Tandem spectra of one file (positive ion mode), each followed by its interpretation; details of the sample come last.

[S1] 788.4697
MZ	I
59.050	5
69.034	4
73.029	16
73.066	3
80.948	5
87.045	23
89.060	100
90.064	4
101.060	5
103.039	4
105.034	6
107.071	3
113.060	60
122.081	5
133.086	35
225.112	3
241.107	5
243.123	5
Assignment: Low-mass fragments fit 89.060 C4H9O2+, 87.045 C4H7O2+, 73.029 C3H5O2+. Possible markers: 89.060 (polyethylene glycol unit). No formula scored well. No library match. Retention 6.1 min.

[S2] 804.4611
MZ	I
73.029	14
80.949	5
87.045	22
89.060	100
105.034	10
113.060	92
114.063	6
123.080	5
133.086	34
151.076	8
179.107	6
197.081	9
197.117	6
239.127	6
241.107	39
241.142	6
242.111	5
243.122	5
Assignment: Low-mass fragments fit 89.060 C4H9O2+, 87.045 C4H7O2+, 73.029 C3H5O2+. Possible markers: 89.060 (polyethylene glycol unit). No formula scored well. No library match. Retention 6.1 min.

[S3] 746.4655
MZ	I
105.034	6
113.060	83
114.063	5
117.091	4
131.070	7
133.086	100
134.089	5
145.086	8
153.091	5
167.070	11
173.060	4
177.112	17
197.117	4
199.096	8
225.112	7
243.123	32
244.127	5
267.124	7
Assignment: Formula candidates: C38H68NO13+, score 0.25; C45H64NO8+, score 0.17. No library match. Retention 6.1 min.

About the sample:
Species: Theonella swinhoei
Mass spectrometer: Q Exactive
This injection: strain: yellow chemotype
Title: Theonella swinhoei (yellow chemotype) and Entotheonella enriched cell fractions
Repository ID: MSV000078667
